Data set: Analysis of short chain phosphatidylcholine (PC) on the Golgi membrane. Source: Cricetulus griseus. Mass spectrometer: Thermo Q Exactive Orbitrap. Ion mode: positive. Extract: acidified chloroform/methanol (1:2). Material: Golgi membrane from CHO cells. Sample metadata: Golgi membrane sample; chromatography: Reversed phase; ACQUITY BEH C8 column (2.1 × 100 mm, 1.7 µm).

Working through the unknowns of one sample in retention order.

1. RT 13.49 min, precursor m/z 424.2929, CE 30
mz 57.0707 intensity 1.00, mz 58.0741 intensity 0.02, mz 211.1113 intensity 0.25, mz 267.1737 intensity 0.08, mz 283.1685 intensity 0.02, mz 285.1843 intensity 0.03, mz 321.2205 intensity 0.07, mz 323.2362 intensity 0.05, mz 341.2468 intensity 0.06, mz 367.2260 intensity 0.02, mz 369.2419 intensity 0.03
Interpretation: Best ion formula, uncertain: C28H39O3+. The selected precursor is its M+1 isotope peak. Estimated probability 0.87.

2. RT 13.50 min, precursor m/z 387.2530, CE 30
mz 57.0707 intensity 0.64 <C4H9+>, mz 69.0706 intensity 0.08 <C5H9+>, mz 71.0862 intensity 0.08 <C5H11+>, mz 81.0704 intensity 0.06 <C6H9+>, mz 83.0860 intensity 0.09 <C6H11+>, mz 89.0601 intensity 0.07, mz 95.0859 intensity 0.15 <C7H11+>, mz 105.0701 intensity 1.00 <C8H9+>, mz 106.0733 intensity 0.09, mz 109.1014 intensity 0.43 <C8H13+>, mz 121.1012 intensity 0.05 <C9H13+>, mz 123.1168 intensity 0.08, mz 125.0961 intensity 0.09 <C8H13O+>, mz 135.1166 intensity 0.07 <C10H15+>, mz 139.0752 intensity 0.22 <C8H11O2+>, mz 149.1324 intensity 0.22 <C11H17+>, mz 151.1480 intensity 0.27 <C11H19+>, mz 167.1429 intensity 0.18 <C11H19O+>, mz 177.0907 intensity 0.20 <C11H13O2+>, mz 195.1377 intensity 0.99 <C12H19O2+>, mz 196.1410 intensity 0.14, mz 233.1532 intensity 0.09 <C15H21O2+>, mz 301.1795 intensity 0.07 <C19H25O3+ loss of C5H10O>, mz 324.3253 intensity 0.34, mz 325.3284 intensity 0.09, mz 329.1741 intensity 0.06, mz 331.1298 intensity 0.19, mz 367.2260 intensity 0.07
Interpretation: Best ion formula, uncertain: C24H35O4+. The call may need more than this one scan. Estimated probability 0.57.
Possible structures for C24H34O4 [M+H]+ (probability): Bufalin, CC12CCC(O)CC1CCC1C2CCC2(C)C(c3ccc(=O)oc3)CCC12O, p=0.15; something else, p=0.85

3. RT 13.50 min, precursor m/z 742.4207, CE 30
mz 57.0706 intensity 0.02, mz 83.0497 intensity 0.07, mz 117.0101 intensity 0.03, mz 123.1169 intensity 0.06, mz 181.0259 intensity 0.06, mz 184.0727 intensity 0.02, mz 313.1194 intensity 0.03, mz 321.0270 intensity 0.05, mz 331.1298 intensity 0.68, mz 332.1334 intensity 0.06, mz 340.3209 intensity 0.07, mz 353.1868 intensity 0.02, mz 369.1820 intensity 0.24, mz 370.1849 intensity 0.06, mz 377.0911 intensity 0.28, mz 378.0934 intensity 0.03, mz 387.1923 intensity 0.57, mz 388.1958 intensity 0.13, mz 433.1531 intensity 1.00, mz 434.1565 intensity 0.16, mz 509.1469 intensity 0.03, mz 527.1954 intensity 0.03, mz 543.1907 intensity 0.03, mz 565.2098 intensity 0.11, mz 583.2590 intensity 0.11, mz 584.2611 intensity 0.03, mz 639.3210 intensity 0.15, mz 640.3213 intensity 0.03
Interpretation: Small ions: 83.0497 C5H7O+.

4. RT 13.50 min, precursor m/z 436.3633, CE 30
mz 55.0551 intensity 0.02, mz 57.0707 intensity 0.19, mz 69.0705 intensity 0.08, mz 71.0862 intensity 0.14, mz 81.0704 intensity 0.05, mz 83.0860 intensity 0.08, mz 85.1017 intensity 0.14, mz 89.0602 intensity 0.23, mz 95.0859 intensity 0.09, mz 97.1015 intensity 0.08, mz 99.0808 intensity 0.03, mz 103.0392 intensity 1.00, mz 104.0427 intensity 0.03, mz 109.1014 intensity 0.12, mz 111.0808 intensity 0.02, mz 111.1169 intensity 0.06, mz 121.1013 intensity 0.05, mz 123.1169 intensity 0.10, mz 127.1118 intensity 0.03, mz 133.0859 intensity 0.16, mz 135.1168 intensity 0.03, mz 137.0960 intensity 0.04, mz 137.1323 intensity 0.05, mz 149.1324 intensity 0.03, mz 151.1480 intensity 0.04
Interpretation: Tentative formulas, best first: C23H50NO6+, score 0.87. The first would be C23H46O6 as [M+NH4]+. Under C23H50NO6+: assigned ions: 137.1323 C10H17+, 121.1013 C9H13+, 111.1169 C8H15+, 109.1014 C8H13+, 103.0392 C4H7O3+, 97.1015 C7H13+, 95.0859 C7H11+, 85.1017 C6H13+, 83.0860 C6H11+, 81.0704 C6H9+, 71.0862 C5H11+, 69.0705 C5H9+, 57.0707 C4H9+.

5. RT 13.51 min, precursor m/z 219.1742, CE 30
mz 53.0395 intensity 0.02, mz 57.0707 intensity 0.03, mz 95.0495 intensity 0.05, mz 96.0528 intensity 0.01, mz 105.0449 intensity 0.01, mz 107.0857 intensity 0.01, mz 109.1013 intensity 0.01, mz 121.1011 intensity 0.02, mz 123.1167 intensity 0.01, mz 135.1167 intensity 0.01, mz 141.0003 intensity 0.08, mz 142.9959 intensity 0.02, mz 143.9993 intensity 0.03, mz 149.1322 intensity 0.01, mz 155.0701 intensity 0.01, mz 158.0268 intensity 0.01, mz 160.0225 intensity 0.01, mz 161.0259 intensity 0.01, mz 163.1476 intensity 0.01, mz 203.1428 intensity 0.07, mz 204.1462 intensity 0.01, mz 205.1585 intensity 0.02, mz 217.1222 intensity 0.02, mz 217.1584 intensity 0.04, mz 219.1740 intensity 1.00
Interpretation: Best ion formula, uncertain: C15H23O+.

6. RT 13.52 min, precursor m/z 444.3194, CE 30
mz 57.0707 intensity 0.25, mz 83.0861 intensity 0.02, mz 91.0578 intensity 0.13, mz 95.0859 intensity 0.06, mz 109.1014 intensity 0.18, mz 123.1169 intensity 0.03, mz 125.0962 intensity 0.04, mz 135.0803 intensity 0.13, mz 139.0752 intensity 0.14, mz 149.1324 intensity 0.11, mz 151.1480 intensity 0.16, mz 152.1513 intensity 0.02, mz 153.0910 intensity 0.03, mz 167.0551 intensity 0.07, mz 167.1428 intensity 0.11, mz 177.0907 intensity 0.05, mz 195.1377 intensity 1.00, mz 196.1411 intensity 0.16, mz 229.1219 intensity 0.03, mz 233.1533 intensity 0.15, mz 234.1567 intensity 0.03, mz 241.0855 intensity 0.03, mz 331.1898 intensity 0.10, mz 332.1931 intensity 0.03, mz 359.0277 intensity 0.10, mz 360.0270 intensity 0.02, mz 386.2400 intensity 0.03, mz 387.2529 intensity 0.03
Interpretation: Small ions: 151.1480 C11H19+, 149.1324 C11H17+, 135.0803 C9H11O+, 109.1014 C8H13+, 95.0859 C7H11+.

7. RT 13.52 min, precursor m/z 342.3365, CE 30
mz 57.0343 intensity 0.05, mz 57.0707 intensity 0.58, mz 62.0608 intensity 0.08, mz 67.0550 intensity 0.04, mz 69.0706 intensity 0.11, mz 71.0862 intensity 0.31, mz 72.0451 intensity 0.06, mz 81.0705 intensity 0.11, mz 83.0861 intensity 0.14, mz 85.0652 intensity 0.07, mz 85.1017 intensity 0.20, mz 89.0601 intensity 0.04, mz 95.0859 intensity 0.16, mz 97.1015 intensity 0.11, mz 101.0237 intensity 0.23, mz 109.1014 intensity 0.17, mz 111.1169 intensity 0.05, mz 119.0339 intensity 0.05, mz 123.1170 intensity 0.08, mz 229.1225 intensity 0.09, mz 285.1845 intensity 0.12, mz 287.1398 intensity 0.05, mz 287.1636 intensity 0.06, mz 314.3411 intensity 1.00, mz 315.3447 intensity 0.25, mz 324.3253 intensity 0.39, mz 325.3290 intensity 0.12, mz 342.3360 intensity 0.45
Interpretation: Best ion formula, uncertain: C21H44NO2+.

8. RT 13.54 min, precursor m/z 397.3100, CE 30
mz 57.0707 intensity 1.00 <C4H9+>, mz 69.0706 intensity 0.34 <C5H9+>, mz 71.0862 intensity 0.27 <C5H11+>, mz 81.0704 intensity 0.19 <C6H9+>, mz 83.0861 intensity 0.30 <C6H11+>, mz 85.1017 intensity 0.20 <C6H13+>, mz 95.0859 intensity 0.34 <C7H11+>, mz 97.1016 intensity 0.19 <C7H13+>, mz 109.1013 intensity 0.36 <C8H13+>, mz 111.0805 intensity 0.15 <C7H11O+>, mz 111.1170 intensity 0.16 <C8H15+>, mz 114.0915 intensity 0.12, mz 123.0805 intensity 0.09 <C8H11O+>, mz 123.1169 intensity 0.26, mz 137.1323 intensity 0.12 <C10H17+>, mz 141.0908 intensity 0.34 <C8H13O2+>, mz 151.1479 intensity 0.12 <C11H19+>, mz 156.1019 intensity 0.16, mz 167.1427 intensity 0.18 <C11H19O+>, mz 177.0605 intensity 0.14, mz 229.1221 intensity 0.10 <C15H17O2+>, mz 285.1847 intensity 0.21 <C19H25O2+>, mz 341.2467 intensity 0.37, mz 342.2502 intensity 0.09, mz 343.1534 intensity 0.17, mz 395.2932 intensity 0.12, mz 395.3477 intensity 0.09, mz 397.3093 intensity 0.46 <precursor>
Interpretation: Best ion formula, uncertain: C27H41O2+. Estimated probability 0.63.

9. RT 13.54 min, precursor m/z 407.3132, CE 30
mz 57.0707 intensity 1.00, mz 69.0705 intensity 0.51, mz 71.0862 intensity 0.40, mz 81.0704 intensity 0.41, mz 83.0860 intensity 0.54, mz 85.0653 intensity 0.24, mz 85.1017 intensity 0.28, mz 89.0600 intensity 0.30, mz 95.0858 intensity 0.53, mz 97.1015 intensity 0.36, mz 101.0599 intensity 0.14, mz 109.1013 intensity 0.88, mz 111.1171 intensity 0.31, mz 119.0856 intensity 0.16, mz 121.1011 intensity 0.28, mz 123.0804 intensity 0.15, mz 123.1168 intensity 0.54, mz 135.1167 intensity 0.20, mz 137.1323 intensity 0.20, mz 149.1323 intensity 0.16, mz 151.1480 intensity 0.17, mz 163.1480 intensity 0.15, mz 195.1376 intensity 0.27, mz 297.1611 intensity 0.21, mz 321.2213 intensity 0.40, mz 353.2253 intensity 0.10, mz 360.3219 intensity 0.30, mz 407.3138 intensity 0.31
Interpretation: Small ions: 163.1480 C12H19+, 151.1480 C11H19+, 149.1323 C11H17+, 137.1323 C10H17+, 135.1167 C10H15+, 123.0804 C8H11O+, 121.1011 C9H13+, 119.0856 C9H11+, 111.1171 C8H15+, 109.1013 C8H13+, 101.0599 C5H9O2+, 97.1015 C7H13+, 95.0858 C7H11+, 89.0600 C4H9O2+, 85.1017 C6H13+, 85.0653 C5H9O+, 83.0860 C6H11+, 81.0704 C6H9+, 71.0862 C5H11+, 69.0705 C5H9+.

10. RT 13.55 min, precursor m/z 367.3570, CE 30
mz 57.0707 intensity 1.00 <C4H9+>, mz 69.0706 intensity 0.53 <C5H9+>, mz 71.0862 intensity 0.24 <C5H11+>, mz 81.0704 intensity 0.28 <C6H9+>, mz 83.0860 intensity 0.43 <C6H11+>, mz 85.1017 intensity 0.15 <C6H13+>, mz 95.0859 intensity 0.53 <C7H11+>, mz 97.1015 intensity 0.35 <C7H13+>, mz 109.1013 intensity 0.70 <C8H13+>, mz 111.1170 intensity 0.25 <C8H15+>, mz 112.1123 intensity 0.12, mz 121.1013 intensity 0.17 <C9H13+>, mz 123.1168 intensity 0.49, mz 125.1324 intensity 0.11 <C9H17+>, mz 135.1166 intensity 0.11 <C10H15+>, mz 137.1322 intensity 0.25 <C10H17+>, mz 151.1479 intensity 0.23 <C11H19+>, mz 168.1743 intensity 0.11, mz 217.1580 intensity 0.11, mz 255.1010 intensity 0.12, mz 283.1686 intensity 0.11, mz 286.2006 intensity 0.19, mz 311.1632 intensity 0.28, mz 311.2933 intensity 0.21, mz 313.1794 intensity 0.16, mz 325.1790 intensity 0.13, mz 339.2313 intensity 0.52, mz 340.2345 intensity 0.12
Interpretation: C24H47O2+; most likely C24H46O2 as [M+H]+. No structure assigned. Estimated probability 0.89. The spectrum may be mixed.

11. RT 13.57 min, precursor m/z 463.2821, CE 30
mz 57.0707 intensity 0.17 <C4H9+>, mz 69.0706 intensity 0.13 <C5H9+>, mz 71.0861 intensity 0.11 <C5H11+>, mz 81.0704 intensity 0.12 <C6H9+>, mz 83.0497 intensity 0.07 <C5H7O+>, mz 83.0860 intensity 0.12 <C6H11+>, mz 85.1016 intensity 0.06 <C6H13+>, mz 89.0602 intensity 0.07, mz 91.0577 intensity 0.06, mz 95.0859 intensity 0.12 <C7H11+>, mz 97.1016 intensity 0.09 <C7H13+>, mz 109.1013 intensity 0.19 <C8H13+>, mz 123.1168 intensity 0.21, mz 124.1120 intensity 0.27, mz 136.0522 intensity 0.89 <C8H8O2+•>, mz 137.0556 intensity 0.06, mz 138.0492 intensity 0.37, mz 181.0257 intensity 0.25 <C10H6NaO2+>, mz 195.1376 intensity 0.06 <C12H19O2+>, mz 202.1066 intensity 0.09, mz 223.0633 intensity 0.14, mz 225.0427 intensity 0.06, mz 299.0613 intensity 0.18, mz 311.2936 intensity 0.06, mz 407.2186 intensity 0.06 <C24H32NaO4+ loss of C4H8>, mz 447.2860 intensity 0.13, mz 461.3741 intensity 0.06, mz 463.2809 intensity 1.00 <precursor>
Interpretation: C28H40NaO4+; most likely C28H40O4 as [M+Na]+. No structure assigned. This ion alone may not settle the call. Estimated probability 0.76.

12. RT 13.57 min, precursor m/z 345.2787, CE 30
mz 57.0707 intensity 0.82 <C4H9+>, mz 67.0549 intensity 0.17 <C5H7+>, mz 69.0706 intensity 0.28 <C5H9+>, mz 71.0862 intensity 0.30 <C5H11+>, mz 81.0704 intensity 0.66 <C6H9+>, mz 83.0860 intensity 0.29 <C6H11+>, mz 93.0703 intensity 0.18 <C7H9+>, mz 95.0859 intensity 0.59 <C7H11+>, mz 102.0916 intensity 0.16, mz 105.0701 intensity 0.21 <C8H9+>, mz 107.0857 intensity 0.28 <C8H11+>, mz 109.1014 intensity 0.66 <C8H13+>, mz 119.0855 intensity 0.34 <C9H11+>, mz 121.1012 intensity 0.41 <C9H13+>, mz 123.1168 intensity 0.62, mz 133.1011 intensity 0.45 <C10H13+>, mz 135.1169 intensity 0.40 <C10H15+>, mz 147.1164 intensity 0.33 <C11H15+>, mz 149.1323 intensity 0.32 <C11H17+>, mz 161.1324 intensity 0.38 <C12H17+>, mz 175.1479 intensity 0.29 <C13H19+>, mz 189.1636 intensity 0.22 <C14H21+>, mz 203.1792 intensity 0.22 <C15H23+>, mz 287.1400 intensity 0.16, mz 315.3446 intensity 0.68, mz 325.3287 intensity 0.20, mz 343.3389 intensity 0.29, mz 345.2782 intensity 1.00 <precursor>
Interpretation: A weak lead: FA 22:4;O methyl ester, C23H38O3, [M+H-H2O]+. Estimated probability 0.56.

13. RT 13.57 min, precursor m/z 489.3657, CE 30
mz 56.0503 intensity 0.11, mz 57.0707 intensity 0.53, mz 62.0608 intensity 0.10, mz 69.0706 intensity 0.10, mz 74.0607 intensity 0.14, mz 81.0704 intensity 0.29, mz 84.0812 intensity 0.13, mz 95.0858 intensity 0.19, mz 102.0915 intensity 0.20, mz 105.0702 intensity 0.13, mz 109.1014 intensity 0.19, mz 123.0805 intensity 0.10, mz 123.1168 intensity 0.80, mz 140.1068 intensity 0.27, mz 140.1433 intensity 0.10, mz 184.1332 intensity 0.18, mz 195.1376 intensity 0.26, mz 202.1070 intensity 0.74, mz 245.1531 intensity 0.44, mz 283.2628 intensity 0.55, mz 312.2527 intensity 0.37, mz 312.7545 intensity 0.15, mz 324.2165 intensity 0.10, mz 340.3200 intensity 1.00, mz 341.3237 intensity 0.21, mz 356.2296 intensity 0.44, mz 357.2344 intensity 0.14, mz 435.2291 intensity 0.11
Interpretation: Small ions: 140.1433 C9H18N+, 123.0805 C8H11O+, 109.1014 C8H13+, 105.0702 C8H9+, 102.0915 C5H12NO+, 95.0858 C7H11+, 84.0812 C5H10N+, 81.0704 C6H9+, 74.0607 C3H8NO+, 69.0706 C5H9+. The spectrum may be mixed.

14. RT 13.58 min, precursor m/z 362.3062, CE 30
mz 57.0707 intensity 0.70 <C4H9+>, mz 67.0550 intensity 0.34 <C5H7+>, mz 69.0706 intensity 0.50 <C5H9+>, mz 71.0862 intensity 0.49 <C5H11+>, mz 81.0704 intensity 0.73 <C6H9+>, mz 83.0861 intensity 0.50 <C6H11+>, mz 85.1016 intensity 0.28 <C6H13+>, mz 89.0601 intensity 0.23, mz 91.0547 intensity 0.21 <C7H7+>, mz 93.0703 intensity 0.29 <C7H9+>, mz 95.0859 intensity 0.89 <C7H11+>, mz 97.1014 intensity 0.37 <C7H13+>, mz 102.0916 intensity 0.82 <C5H12NO+>, mz 105.0701 intensity 0.19 <C8H9+>, mz 107.0858 intensity 0.33 <C8H11+>, mz 109.1013 intensity 0.82 <C8H13+>, mz 119.0856 intensity 0.35 <C9H11+>, mz 121.1012 intensity 0.46 <C9H13+>, mz 123.1169 intensity 1.00, mz 131.0854 intensity 0.18 <C10H11+>, mz 133.1010 intensity 0.42 <C10H13+>, mz 135.1166 intensity 0.38 <C10H15+>, mz 147.1167 intensity 0.20 <C11H15+>, mz 149.1324 intensity 0.19 <C11H17+>, mz 161.1323 intensity 0.22 <C12H17+>, mz 283.2624 intensity 0.24, mz 302.1952 intensity 0.22, mz 340.3203 intensity 0.47
Interpretation: Best ion formula, uncertain: C23H40NO2+. This ion alone may not settle the call. Estimated probability 0.69.

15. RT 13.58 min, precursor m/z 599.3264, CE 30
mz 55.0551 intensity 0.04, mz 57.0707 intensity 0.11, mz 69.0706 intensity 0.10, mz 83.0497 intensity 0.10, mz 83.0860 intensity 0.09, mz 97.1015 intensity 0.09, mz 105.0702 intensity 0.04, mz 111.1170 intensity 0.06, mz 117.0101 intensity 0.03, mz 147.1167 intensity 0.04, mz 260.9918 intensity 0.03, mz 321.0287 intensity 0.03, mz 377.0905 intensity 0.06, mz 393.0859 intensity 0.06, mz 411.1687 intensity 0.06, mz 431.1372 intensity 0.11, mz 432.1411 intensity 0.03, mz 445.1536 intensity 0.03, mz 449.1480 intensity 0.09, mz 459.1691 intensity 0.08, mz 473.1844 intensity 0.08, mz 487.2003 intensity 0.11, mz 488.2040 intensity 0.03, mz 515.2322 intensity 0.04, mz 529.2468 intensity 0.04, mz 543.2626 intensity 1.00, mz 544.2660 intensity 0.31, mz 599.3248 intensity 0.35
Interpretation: Small ions: 111.1170 C8H15+, 97.1015 C7H13+, 83.0860 C6H11+, 83.0497 C5H7O+, 69.0706 C5H9+.
